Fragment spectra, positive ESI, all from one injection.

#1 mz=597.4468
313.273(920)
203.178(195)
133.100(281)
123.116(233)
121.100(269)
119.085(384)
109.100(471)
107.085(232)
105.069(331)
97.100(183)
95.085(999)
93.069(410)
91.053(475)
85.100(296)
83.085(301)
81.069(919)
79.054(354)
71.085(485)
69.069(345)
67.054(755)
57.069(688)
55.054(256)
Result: Likely formula C36H62O5 ([M+Na]+, ion C36H62NaO5+). A better scan would help confirm this. tR 14.7 min.
Peaks:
- 55.054: C4H7+
- 57.069: C4H9+
- 67.054: C5H7+
- 69.069: C5H9+
- 71.085: C5H11+
- 79.054: C6H7+
- 81.069: C6H9+
- 83.085: C6H11+
- 85.100: C6H13+
- 91.053: C7H7+
- 93.069: C7H9+
- 95.085: C7H11+
- 97.100: C7H13+
- 105.069: C8H9+
- 107.085: C8H11+
- 109.100: C8H13+
- 119.085: C9H11+
- 121.100: C9H13+
- 123.116: C9H15+
- 133.100: C10H13+
- 203.178: C15H23+
- 313.273: C19H37O3+

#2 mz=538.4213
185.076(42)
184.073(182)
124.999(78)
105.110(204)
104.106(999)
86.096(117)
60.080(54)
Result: Likely formula C28H60NO6P ([M+H]+, ion C28H61NO6P+). tR 14.7 min.
Peaks:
- 60.080: C3H10N+
- 86.096: C5H12N+
- 104.106: C5H14NO+
- 124.999: C2H6O4P+
- 184.073: C5H15NO4P+

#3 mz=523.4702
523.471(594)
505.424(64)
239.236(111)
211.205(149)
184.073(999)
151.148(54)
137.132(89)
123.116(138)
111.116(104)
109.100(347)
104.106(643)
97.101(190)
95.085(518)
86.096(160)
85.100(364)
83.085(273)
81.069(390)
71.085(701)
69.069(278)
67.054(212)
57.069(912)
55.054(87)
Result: Small ions: 137.132 C10H17+, 123.116 C9H15+, 111.116 C8H15+, 109.100 C8H13+, 104.106 C5H14NO+, 97.101 C7H13+, 95.085 C7H11+, 86.096 C5H12N+, 85.100 C6H13+, 83.085 C6H11+, 81.069 C6H9+, 71.085 C5H11+, 69.069 C5H9+, 67.054 C5H7+, 57.069 C4H9+, 55.054 C4H7+. tR 14.7 min.

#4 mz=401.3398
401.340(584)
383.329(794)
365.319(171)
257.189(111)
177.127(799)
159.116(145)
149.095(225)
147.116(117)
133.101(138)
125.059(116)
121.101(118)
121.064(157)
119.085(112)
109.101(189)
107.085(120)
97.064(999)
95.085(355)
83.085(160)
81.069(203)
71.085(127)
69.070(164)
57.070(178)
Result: [M+H]+ of C27H44O2; best candidate, uncertain: 7-alpha-hydroxy-4-cholesten-3-one, CC(C)CCCC(C)C1CCC2C3C(O)CC4=CC(=O)CCC4(C)C3CCC12C. tR 14.7 min.
Peaks:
- 57.070: C4H9+
- 69.070: C5H9+
- 71.085: C5H11+
- 81.069: C6H9+
- 83.085: C6H11+
- 95.085: C7H11+
- 97.064: C6H9O+
- 107.085: C8H11+
- 109.101: C8H13+
- 119.085: C9H11+
- 121.064: C8H9O+
- 121.101: C9H13+
- 125.059: C7H9O2+
- 133.101: C10H13+
- 147.116: C11H15+
- 149.095: C10H13O+
- 159.116: C12H15+
- 177.127: C12H17O+
- 257.189: C18H25O+
- 365.319: C27H41+ loss of 2 H2O
- 383.329: C27H43O+ loss of H2O
- 401.340: precursor
Possible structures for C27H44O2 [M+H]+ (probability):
- 7-alpha-hydroxy-4-cholesten-3-one, CC(C)CCCC(C)C1CCC2C3C(O)CC4=CC(=O)CCC4(C)C3CCC12C 0.53
- CC(C)CCCC(C)C1CC(O)C2C3CC=C4CC(=O)CCC4(C)C3CCC12C 0.08
- CC(C)CCCC(C)C1CCC2C3CC(O)C4=CC(=O)CCC4(C)C3CCC12C 0.06
- CC(C)CCCC(C)C1CCC2C3CCC4=CC(=O)CCC4(C)C3C(O)CC12C 0.05
- CC(C)CCCC(C)C1CCC2C3CCC4=CC(=O)CC(O)C4(C)C3CCC12C 0.04
- not listed 0.24

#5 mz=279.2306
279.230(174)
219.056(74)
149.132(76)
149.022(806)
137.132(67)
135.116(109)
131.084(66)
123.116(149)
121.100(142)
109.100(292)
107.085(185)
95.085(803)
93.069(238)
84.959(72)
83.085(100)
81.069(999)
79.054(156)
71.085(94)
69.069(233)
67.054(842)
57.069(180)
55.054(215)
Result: A weak lead: FA 18:2;O, C18H32O3, [M+H-H2O]+. tR 14.7 min.
Peaks:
- 55.054: C4H7+
- 57.069: C4H9+
- 67.054: C5H7+
- 69.069: C5H9+
- 71.085: C5H11+
- 79.054: C6H7+
- 81.069: C6H9+
- 83.085: C6H11+
- 93.069: C7H9+
- 95.085: C7H11+
- 107.085: C8H11+
- 109.100: C8H13+
- 121.100: C9H13+
- 123.116: C9H15+
- 131.084: C10H11+
- 135.116: C10H15+
- 137.132: C10H17+
- 149.132: C11H17+
- 279.230: precursor

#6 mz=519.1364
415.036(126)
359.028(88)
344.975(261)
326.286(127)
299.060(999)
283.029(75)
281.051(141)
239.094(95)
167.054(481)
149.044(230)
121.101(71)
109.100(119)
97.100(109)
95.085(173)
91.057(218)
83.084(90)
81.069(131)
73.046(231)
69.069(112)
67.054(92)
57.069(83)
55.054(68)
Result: Small ions: 121.101 C9H13+, 109.100 C8H13+, 97.100 C7H13+, 95.085 C7H11+, 83.084 C6H11+, 81.069 C6H9+, 69.069 C5H9+, 67.054 C5H7+, 57.069 C4H9+, 55.054 C4H7+. tR 14.7 min.

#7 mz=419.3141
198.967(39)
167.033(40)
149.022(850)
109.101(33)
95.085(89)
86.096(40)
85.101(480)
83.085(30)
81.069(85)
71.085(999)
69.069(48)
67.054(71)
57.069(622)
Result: Formula candidates: C26H43O4+ 0.89. If C26H43O4+: main product ions: 149.022 C8H5O3+, 95.085 C7H11+, 85.101 C6H13+, 81.069 C6H9+, 71.085 C5H11+, 69.069 C5H9+, 67.054 C5H7+, 57.069 C4H9+. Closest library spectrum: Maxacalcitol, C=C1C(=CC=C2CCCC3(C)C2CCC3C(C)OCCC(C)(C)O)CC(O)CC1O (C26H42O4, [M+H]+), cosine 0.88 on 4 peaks; too weak to name it. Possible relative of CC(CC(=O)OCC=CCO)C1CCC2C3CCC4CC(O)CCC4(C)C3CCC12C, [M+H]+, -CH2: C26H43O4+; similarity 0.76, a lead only. tR 14.7 min.

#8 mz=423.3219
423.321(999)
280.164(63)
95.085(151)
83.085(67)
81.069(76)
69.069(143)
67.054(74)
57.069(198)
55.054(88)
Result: Tentatively 7-alpha-hydroxy-4-cholesten-3-one, CC(C)CCCC(C)C1CCC2C3C(O)CC4=CC(=O)CCC4(C)C3CCC12C or a related isomer (C27H44O2, [M+Na]+). Another ion of the same compound would help confirm this. tR 14.7 min.
Peaks:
- 55.054: C4H7+
- 57.069: C4H9+
- 67.054: C5H7+
- 69.069: C5H9+
- 81.069: C6H9+
- 83.085: C6H11+
- 95.085: C7H11+
- 423.321: precursor

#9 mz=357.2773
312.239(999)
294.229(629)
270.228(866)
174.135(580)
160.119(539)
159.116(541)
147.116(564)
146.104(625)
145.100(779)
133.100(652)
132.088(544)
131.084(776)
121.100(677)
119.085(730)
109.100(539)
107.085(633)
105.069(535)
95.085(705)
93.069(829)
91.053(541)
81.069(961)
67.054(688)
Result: Ion formula probably C24H37O2+. tR 14.8 min.
Peaks:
- 67.054: C5H7+
- 81.069: C6H9+
- 91.053: C7H7+
- 93.069: C7H9+
- 95.085: C7H11+
- 105.069: C8H9+
- 107.085: C8H11+
- 109.100: C8H13+
- 119.085: C9H11+
- 121.100: C9H13+
- 131.084: C10H11+
- 133.100: C10H13+
- 145.100: C11H13+
- 147.116: C11H15+
- 159.116: C12H15+

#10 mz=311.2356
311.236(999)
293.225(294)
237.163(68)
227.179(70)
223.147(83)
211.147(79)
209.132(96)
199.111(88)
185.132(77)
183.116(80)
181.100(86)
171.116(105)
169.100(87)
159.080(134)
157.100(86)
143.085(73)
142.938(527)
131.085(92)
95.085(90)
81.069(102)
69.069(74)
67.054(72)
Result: Ion formula probably C22H31O+. tR 14.8 min.
Peaks:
- 67.054: C5H7+
- 69.069: C5H9+
- 81.069: C6H9+
- 95.085: C7H11+
- 131.085: C10H11+
- 143.085: C11H11+
- 157.100: C12H13+
- 159.080: C11H11O+
- 169.100: C13H13+
- 171.116: C13H15+
- 181.100: C14H13+
- 183.116: C14H15+
- 185.132: C14H17+
- 199.111: C14H15O+
- 209.132: C16H17+
- 211.147: C16H19+
- 223.147: C17H19+ loss of C5H12O
- 227.179: C17H23+ loss of C5H8O
- 237.163: C18H21+ loss of C4H10O
- 293.225: C22H29+ loss of H2O
- 311.236: precursor
Possible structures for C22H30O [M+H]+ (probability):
- CC(C)=CCC1(C)OC(c2ccc(C)cc2)C2CC1CC=C2C 0.14
- CC(C)C1(C)CCC2C3CCC4=CC(=O)CCC4=C3C=CC21C 0.10
- C=C1CCC2CC1C(c1ccc(C)cc1)OC2(C)CC=C(C)C 0.04
- not listed 0.72

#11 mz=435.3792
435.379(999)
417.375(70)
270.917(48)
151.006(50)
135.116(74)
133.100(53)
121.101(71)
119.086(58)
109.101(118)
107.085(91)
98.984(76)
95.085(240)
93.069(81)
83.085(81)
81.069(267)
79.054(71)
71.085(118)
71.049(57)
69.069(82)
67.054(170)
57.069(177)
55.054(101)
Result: Small ions: 135.116 C10H15+, 133.100 C10H13+, 121.101 C9H13+, 109.101 C8H13+, 107.085 C8H11+, 95.085 C7H11+, 93.069 C7H9+, 83.085 C6H11+, 81.069 C6H9+, 79.054 C6H7+, 71.085 C5H11+, 71.049 C4H7O+, 69.069 C5H9+, 67.054 C5H7+, 57.069 C4H9+, 55.054 C4H7+. tR 14.8 min.

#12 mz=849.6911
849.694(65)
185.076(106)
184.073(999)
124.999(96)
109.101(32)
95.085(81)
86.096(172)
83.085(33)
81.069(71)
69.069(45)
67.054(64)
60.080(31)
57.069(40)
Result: Small ions: 95.085 C7H11+, 86.096 C5H12N+, 81.069 C6H9+, 67.054 C5H7+. tR 14.8 min.

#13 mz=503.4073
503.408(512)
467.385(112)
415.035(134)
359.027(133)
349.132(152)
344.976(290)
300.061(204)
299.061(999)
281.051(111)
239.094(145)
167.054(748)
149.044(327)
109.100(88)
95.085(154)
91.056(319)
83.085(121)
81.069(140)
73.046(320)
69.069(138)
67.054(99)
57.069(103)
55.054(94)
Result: Losses from the precursor: 2 H2O to 467.385. Small ions: 109.100 C8H13+, 95.085 C7H11+, 83.085 C6H11+, 81.069 C6H9+, 69.069 C5H9+, 67.054 C5H7+, 57.069 C4H9+, 55.054 C4H7+. tR 14.8 min.

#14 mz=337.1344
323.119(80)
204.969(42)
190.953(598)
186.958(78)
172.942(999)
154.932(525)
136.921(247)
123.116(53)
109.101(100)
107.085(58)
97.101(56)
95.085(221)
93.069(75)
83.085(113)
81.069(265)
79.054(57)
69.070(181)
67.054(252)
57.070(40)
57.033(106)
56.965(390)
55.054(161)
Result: Small ions: 123.116 C9H15+, 109.101 C8H13+, 107.085 C8H11+, 97.101 C7H13+, 95.085 C7H11+, 93.069 C7H9+, 83.085 C6H11+, 81.069 C6H9+, 79.054 C6H7+, 69.070 C5H9+, 67.054 C5H7+, 57.033 C3H5O+, 55.054 C4H7+. tR 14.8 min.

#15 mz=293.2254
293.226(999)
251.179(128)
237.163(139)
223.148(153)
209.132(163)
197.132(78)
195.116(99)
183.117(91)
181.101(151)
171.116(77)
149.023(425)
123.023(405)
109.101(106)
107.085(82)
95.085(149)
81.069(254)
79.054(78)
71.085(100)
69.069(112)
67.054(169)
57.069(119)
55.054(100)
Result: Ion formula probably C22H29+. Another ion of the same compound would help confirm this. tR 14.8 min.
Peaks:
- 55.054: C4H7+
- 57.069: C4H9+
- 67.054: C5H7+
- 69.069: C5H9+
- 71.085: C5H11+
- 79.054: C6H7+
- 81.069: C6H9+
- 95.085: C7H11+
- 107.085: C8H11+
- 109.101: C8H13+
- 171.116: C13H15+
- 181.101: C14H13+
- 195.116: C15H15+ loss of C7H14
- 197.132: C15H17+ loss of C7H12
- 237.163: C18H21+ loss of C4H8
- 293.226: precursor

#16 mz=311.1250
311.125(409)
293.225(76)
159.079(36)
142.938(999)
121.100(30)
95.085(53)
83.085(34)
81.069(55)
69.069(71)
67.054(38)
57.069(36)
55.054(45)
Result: Ion formula probably C17H20NaO4+. May be an in-source fragment. Much of the strong signal is not assigned to this ion. tR 14.8 min.

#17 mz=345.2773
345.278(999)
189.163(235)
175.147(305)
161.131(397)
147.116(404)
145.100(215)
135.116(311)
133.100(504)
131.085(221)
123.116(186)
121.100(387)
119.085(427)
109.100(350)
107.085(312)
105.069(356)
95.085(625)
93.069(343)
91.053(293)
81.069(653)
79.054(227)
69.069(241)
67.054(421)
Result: A weak lead: FA 22:4;O methyl ester, C23H38O3, [M+H-H2O]+. tR 14.8 min.
Peaks:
- 67.054: C5H7+
- 69.069: C5H9+
- 79.054: C6H7+
- 81.069: C6H9+
- 91.053: C7H7+
- 93.069: C7H9+
- 95.085: C7H11+
- 105.069: C8H9+
- 107.085: C8H11+
- 109.100: C8H13+
- 119.085: C9H11+
- 121.100: C9H13+
- 123.116: C9H15+
- 131.085: C10H11+
- 133.100: C10H13+
- 135.116: C10H15+
- 145.100: C11H13+
- 147.116: C11H15+
- 161.131: C12H17+
- 175.147: C13H19+
- 189.163: C14H21+
- 345.278: precursor

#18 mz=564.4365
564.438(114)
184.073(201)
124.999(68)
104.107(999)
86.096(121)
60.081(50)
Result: Likely formula C30H62NO6P ([M+H]+, ion C30H63NO6P+). tR 14.8 min.
Peaks:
- 60.081: C3H10N+
- 86.096: C5H12N+
- 104.107: C5H14NO+
- 124.999: C2H6O4P+
- 184.073: C5H15NO4P+
- 564.438: precursor

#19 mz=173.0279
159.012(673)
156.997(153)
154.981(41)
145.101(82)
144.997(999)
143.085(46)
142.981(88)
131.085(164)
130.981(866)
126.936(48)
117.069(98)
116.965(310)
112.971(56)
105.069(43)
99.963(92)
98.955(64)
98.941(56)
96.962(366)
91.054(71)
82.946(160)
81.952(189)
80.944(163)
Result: Reads as inorganic or metal-containing ion. A better scan would help confirm this. tR 14.8 min.

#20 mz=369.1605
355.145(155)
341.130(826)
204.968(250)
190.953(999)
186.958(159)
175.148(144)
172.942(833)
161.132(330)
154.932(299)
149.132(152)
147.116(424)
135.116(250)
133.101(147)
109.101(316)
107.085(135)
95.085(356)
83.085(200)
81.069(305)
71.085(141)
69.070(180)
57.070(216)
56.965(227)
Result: Small ions: 147.116 C11H15+, 135.116 C10H15+, 133.101 C10H13+, 109.101 C8H13+, 107.085 C8H11+, 95.085 C7H11+, 83.085 C6H11+, 81.069 C6H9+, 71.085 C5H11+, 69.070 C5H9+, 57.070 C4H9+. tR 14.8 min.

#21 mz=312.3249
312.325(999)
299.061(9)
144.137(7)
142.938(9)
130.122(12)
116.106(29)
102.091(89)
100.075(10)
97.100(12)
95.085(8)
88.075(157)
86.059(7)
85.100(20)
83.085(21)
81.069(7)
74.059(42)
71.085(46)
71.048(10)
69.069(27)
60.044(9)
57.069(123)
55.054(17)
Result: Tentatively Icosanamide, CCCCCCCCCCCCCCCCCCCC(N)=O or a related isomer (C20H41NO, [M+H]+). tR 14.8 min.
Peaks:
- 55.054: C4H7+
- 57.069: C4H9+
- 60.044: C2H6NO+
- 69.069: C5H9+
- 71.048: C4H7O+
- 71.085: C5H11+
- 74.059: C3H8NO+
- 81.069: C6H9+
- 83.085: C6H11+
- 85.100: C6H13+
- 86.059: C4H8NO+
- 88.075: C4H10NO+
- 95.085: C7H11+
- 97.100: C7H13+
- 100.075: C5H10NO+
- 102.091: C5H12NO+
- 116.106: C6H14NO+
- 130.122: C7H16NO+
- 144.137: C8H18NO+
- 312.325: precursor
Possible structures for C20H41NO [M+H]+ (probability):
- Icosanamide, CCCCCCCCCCCCCCCCCCCC(N)=O 0.35
- not listed 0.65

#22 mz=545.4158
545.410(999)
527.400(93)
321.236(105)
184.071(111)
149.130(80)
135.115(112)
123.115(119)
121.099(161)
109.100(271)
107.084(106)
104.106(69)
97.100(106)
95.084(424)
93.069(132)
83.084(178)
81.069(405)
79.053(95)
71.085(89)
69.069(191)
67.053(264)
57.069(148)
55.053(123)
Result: Small ions: 71.085 C5H11+, 69.069 C5H9+, 67.053 C5H7+, 57.069 C4H9+, 55.053 C4H7+. tR 14.8 min.

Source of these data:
Species: Homo sapiens
Mass spectrometer: Orbitrap Fusion Lumos
Run details: method: C18 HSS T3, positive mode; material: plasma (NIST SRM 1950); extract: cold ethanol protein precipitation
Data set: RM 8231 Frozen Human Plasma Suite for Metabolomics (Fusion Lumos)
